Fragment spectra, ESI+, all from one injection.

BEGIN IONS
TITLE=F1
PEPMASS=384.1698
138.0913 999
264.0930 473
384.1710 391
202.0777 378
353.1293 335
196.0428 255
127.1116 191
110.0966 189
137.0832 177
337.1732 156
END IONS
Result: By mass alone: 138.0913 C8H12NO+, 127.1116 C8H15O+, 110.0966 C7H12N+. Formula candidates: C24H22N3O2+, score 0.08. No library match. RT = 553 s Energy setting: 25.

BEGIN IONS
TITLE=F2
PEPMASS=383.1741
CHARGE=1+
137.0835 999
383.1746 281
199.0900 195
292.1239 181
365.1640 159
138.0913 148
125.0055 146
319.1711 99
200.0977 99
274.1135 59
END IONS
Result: Mass differences fit H2O to 365.1640. Likely formula C17H26N4O4S ([M+H]+, ion C17H27N4O4S+). Estimated probability 0.73. RT = 639 s Energy setting: 25.

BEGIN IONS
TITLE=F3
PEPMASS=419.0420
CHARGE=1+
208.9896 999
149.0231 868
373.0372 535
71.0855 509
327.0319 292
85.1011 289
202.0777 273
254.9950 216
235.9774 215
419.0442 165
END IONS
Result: Mass differences fit CH2O2 to 373.0372. By mass alone: 85.1011 C6H13+, 71.0855 C5H11+. Formula candidates: C13H16N4O8PS+, score 0.24; C19H15O9S+, score 0.11. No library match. RT = 657 s Energy setting: 25.

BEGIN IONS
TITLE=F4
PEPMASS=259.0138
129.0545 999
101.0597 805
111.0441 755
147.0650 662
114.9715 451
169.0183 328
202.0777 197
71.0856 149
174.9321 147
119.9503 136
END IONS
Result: By mass alone: 101.0597 C5H9O2+. No formula scored well. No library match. The spectrum may be mixed. RT = 628 s Energy setting: 25.

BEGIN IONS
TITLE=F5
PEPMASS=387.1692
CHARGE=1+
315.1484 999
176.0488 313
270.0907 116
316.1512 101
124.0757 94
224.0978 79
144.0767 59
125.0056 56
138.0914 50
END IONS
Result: By mass alone: 144.0767 C5H10N3O2+, 138.0914 C8H12NO+, 124.0757 C7H10NO+. Formula candidates: C16H27N4O5S+, score 0.54. The first would be C16H26N4O5S as [M+H]+. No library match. RT = 567 s Energy setting: 25.

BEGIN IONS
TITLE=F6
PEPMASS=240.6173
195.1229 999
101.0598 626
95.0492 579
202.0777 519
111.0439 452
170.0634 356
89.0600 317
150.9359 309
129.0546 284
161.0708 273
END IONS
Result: No formula scored well. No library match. The spectrum may be mixed. RT = 599 s Energy setting: 25.

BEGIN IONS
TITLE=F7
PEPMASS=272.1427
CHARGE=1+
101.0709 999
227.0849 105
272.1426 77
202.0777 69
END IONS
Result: Mass differences fit C2H7N to 227.0849. By mass alone: 101.0709 C4H9N2O+. Formula candidates: C12H22N3O2S+, score 0.86. The first would be C12H21N3O2S as [M+H]+. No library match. RT = 519 s Energy setting: 25.

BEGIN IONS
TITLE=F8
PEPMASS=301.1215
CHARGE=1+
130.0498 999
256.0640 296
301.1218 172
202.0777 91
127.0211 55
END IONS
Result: Mass differences fit C2H7N to 256.0640. By mass alone: 130.0498 C5H8NO3+. Formula candidates: C13H21N2O4S+, score 0.63. The first would be C13H20N2O4S as [M+H]+. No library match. RT = 596 s Energy setting: 25.

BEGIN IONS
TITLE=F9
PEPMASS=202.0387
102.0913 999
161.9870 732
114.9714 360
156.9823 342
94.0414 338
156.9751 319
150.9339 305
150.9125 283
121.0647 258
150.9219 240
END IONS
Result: Likely inorganic or metal-containing ion. Estimated probability 0.65. The spectrum may be mixed. RT = 655 s Energy setting: 25.

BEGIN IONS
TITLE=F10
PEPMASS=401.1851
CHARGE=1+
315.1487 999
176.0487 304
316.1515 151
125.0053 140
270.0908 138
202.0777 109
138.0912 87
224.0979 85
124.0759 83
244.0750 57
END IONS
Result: By mass alone: 138.0912 C8H12NO+, 124.0759 C7H10NO+. Formula candidates: C17H29N4O5S+, score 0.43. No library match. RT = 616 s Energy setting: 25.

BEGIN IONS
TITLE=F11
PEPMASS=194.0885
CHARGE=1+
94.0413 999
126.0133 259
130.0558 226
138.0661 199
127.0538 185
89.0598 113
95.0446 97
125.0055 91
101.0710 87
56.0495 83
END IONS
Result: By mass alone: 101.0710 C4H9N2O+, 89.0598 C4H9O2+, 56.0495 C3H6N+. No formula scored well. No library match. RT = 568 s Energy setting: 25.

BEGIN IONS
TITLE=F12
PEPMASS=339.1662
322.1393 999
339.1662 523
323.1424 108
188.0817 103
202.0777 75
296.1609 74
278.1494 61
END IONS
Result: Mass differences fit NH3 to 322.1393. Likely formula C15H22N4O5 ([M+H]+, ion C15H23N4O5+). Estimated probability 0.71. RT = 641 s Energy setting: 25.
Structure candidates for C15H22N4O5 [M+H]+, most likely first: Cc1cc2nc(NC(N)=O)n(CC(O)C(O)C(O)CO)c2cc1C (in silico): 0.14; other: 0.86

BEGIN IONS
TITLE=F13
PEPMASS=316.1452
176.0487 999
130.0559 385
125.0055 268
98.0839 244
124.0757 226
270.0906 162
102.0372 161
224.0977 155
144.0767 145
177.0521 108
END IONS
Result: By mass alone: 144.0767 C5H10N3O2+, 124.0757 C7H10NO+. No formula scored well. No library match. The spectrum may be mixed. RT = 534 s Energy setting: 25.

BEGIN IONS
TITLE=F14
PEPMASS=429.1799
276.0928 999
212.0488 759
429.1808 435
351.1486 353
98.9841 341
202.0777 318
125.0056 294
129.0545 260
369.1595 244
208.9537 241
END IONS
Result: Mass differences fit C2H4O2 to 369.1595. By mass alone: 129.0545 C6H9O3+. No formula scored well. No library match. RT = 563 s Energy setting: 25.

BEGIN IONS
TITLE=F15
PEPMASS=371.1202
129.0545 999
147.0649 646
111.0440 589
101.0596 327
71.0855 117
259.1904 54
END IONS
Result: By mass alone: 129.0545 C6H9O3+, 111.0440 C6H7O2+, 101.0596 C5H9O2+, 71.0855 C5H11+. Formula candidates: C14H19N4O8+, score 0.14; C12H24N2O9P+, score 0.13. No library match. The spectrum may be mixed. RT = 572 s Energy setting: 25.

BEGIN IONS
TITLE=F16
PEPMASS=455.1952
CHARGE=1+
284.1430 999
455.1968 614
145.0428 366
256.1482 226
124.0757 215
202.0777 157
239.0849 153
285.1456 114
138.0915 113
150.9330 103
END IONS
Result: By mass alone: 138.0915 C8H12NO+, 124.0757 C7H10NO+. Formula candidates: C20H31N4O6S+, score 0.11. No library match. RT = 602 s Energy setting: 25.

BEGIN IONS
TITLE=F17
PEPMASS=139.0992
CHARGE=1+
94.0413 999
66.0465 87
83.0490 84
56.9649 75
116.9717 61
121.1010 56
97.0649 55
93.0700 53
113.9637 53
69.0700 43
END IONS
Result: Mass differences fit C2H7N to 94.0413. By mass alone: 97.0649 C6H9O+, 93.0700 C7H9+, 83.0490 C5H7O+. No formula scored well. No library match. RT = 533 s Energy setting: 25.

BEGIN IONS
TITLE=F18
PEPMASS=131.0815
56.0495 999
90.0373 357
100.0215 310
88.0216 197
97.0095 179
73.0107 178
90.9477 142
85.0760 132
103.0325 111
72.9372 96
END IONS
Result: Mass differences fit C2H5NO2 to 56.0495. Likely formula C5H10N2O2 ([M+H]+, ion C5H11N2O2+). The spectrum may be mixed. RT = 534 s Energy setting: 25.

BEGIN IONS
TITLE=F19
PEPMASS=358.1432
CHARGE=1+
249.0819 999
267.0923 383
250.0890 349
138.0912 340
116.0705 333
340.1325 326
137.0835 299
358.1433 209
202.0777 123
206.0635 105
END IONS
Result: Likely iron adduct ion: FeC16H30O5+. Estimated probability 0.60. RT = 630 s Energy setting: 25.

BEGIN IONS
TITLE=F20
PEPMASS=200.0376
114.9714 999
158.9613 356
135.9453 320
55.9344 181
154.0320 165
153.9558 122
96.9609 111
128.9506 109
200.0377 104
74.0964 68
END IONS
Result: Mass differences fit CH2O2 to 154.0320. Best ion formula, uncertain: C8H10NO3S+. This spectrum alone may not be enough to confirm it. RT = 608 s Energy setting: 25.

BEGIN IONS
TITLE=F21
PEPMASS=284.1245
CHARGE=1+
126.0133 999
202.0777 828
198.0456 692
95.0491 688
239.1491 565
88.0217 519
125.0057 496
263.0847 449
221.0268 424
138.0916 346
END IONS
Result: By mass alone: 138.0916 C8H12NO+, 95.0491 C6H7O+. No formula scored well. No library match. RT = 615 s Energy setting: 25.

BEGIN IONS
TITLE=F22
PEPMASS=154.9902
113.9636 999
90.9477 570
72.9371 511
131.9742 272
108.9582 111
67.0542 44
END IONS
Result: Likely inorganic or metal-containing ion. Estimated probability 0.80. The spectrum may be mixed. RT = 522 s Energy setting: 25.

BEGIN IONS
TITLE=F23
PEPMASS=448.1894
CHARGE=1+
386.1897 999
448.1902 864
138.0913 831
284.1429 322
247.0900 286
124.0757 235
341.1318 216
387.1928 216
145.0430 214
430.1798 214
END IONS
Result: Mass differences fit H2O to 430.1798. Best ion formula, uncertain: C22H30N3O5S+. Estimated probability 0.78. RT = 640 s Energy setting: 25.

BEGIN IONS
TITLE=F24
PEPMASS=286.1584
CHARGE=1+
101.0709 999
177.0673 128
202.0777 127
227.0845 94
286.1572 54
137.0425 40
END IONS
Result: By mass alone: 101.0709 C4H9N2O+. Formula candidates: C13H24N3O2S+, score 0.68. The first would be C13H23N3O2S as [M+H]+. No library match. RT = 487 s Energy setting: 25.

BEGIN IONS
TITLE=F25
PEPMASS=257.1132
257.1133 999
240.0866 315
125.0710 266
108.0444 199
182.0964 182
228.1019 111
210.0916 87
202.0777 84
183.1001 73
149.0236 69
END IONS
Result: Mass differences fit NH3 to 240.0866, C5H8O4 to 125.0710. [M+H]+ of C11H16N2O5; best candidate, uncertain: 1-(beta-Ribofuranosyl)-1,4-dihydronicotinamide, NC(=O)C1=CN(C2OC(CO)C(O)C2O)C=CC1. Estimated probability 0.55. RT = 405 s Energy setting: 25.
Structure candidates for C11H16N2O5 [M+H]+, most likely first: 1-(beta-Ribofuranosyl)-1,4-dihydronicotinamide, NC(=O)C1=CN(C2OC(CO)C(O)C2O)C=CC1: 0.55; NC(=O)C1=CN(C2(O)COC(CO)C2O)C=CC1: 0.04; other: 0.41

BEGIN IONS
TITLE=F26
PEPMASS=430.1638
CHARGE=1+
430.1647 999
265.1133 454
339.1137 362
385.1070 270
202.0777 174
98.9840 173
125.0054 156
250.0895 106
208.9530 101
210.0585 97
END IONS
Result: Mass differences fit C2H7N to 385.1070. Formula candidates: C18H28N3O7S+, score 0.26. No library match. RT = 649 s Energy setting: 25.

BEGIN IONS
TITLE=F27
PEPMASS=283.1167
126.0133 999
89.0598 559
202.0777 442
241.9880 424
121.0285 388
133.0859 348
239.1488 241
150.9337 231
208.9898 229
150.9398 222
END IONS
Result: By mass alone: 133.0859 C6H13O3+, 89.0598 C4H9O2+. No formula scored well. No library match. The spectrum may be mixed. RT = 655 s Energy setting: 25.

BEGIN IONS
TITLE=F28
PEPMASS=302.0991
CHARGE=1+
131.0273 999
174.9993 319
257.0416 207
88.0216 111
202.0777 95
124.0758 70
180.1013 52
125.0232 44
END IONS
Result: Mass differences fit C2H7N to 257.0416. Likely formula C12H19N3O2S2 ([M+H]+, ion C12H20N3O2S2+). Estimated probability 0.71. RT = 642 s Energy setting: 25.

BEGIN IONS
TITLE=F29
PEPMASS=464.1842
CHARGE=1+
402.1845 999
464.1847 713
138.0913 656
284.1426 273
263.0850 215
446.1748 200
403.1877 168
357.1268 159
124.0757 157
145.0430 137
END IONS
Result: Mass differences fit H2O to 446.1748. Best ion formula, uncertain: C22H30N3O6S+. Estimated probability 0.63. RT = 596 s Energy setting: 25.

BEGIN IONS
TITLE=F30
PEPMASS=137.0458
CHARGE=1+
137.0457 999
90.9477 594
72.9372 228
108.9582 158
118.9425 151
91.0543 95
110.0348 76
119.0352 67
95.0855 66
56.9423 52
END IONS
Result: Mass differences fit H2O to 119.0352, HCN to 110.0348. Best ion formula, uncertain: C5H5N4O+. RT = 449 s Energy setting: 25.

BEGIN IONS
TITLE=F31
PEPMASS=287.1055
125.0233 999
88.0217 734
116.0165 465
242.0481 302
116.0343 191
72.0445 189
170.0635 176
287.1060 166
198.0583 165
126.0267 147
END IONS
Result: Mass differences fit C2H7N to 242.0481. Likely formula C12H18N2O4S ([M+H]+, ion C12H19N2O4S+). Estimated probability 0.80. RT = 601 s Energy setting: 25.
Structure candidates for C12H18N2O4S [M+H]+, most likely first: CN(C)Cc1ccc(CSCCNC(=O)C(=O)O)o1 (in silico): 0.22; other: 0.78

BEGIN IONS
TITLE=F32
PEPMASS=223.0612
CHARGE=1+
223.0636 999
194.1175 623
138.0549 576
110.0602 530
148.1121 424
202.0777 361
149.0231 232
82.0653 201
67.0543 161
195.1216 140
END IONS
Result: By mass alone: 82.0653 C5H8N+, 67.0543 C5H7+. No formula scored well. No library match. RT = 397 s Energy setting: 25.

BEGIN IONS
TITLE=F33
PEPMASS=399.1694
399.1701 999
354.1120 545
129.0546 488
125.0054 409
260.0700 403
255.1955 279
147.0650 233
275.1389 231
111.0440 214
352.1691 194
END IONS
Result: Mass differences fit C2H7N to 354.1120. By mass alone: 147.0650 C6H11O4+, 129.0546 C6H9O3+, 111.0440 C6H7O2+. Formula candidates: C17H27N4O5S+, score 0.56. The first would be C17H26N4O5S as [M+H]+. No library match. RT = 583 s Energy setting: 25.

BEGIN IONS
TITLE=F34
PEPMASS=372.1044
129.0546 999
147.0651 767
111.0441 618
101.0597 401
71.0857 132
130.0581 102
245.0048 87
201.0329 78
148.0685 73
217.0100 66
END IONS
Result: By mass alone: 147.0651 C6H11O4+, 129.0546 C6H9O3+, 111.0441 C6H7O2+, 101.0597 C5H9O2+, 71.0857 C5H11+. Formula candidates: C15H22N3O4S2+, score 0.81; C17H19NNaO7+, score 0.15. The first would be C15H21N3O4S2 as [M+H]+. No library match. The spectrum may be mixed. RT = 657 s Energy setting: 25.

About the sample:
Sample origin: Homo sapiens
Acquired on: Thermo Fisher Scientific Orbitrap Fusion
This injection: material: infant stool; extract: methanol; clinical group: maternal vitamin D sufficient (25-D >45 ng/mL); chromatography: Reversed phase; Phenomenex Luna C18 (100 mm x 1 mm, 3-micron, 100 angstrom Pore); vitamin d status: High
Title: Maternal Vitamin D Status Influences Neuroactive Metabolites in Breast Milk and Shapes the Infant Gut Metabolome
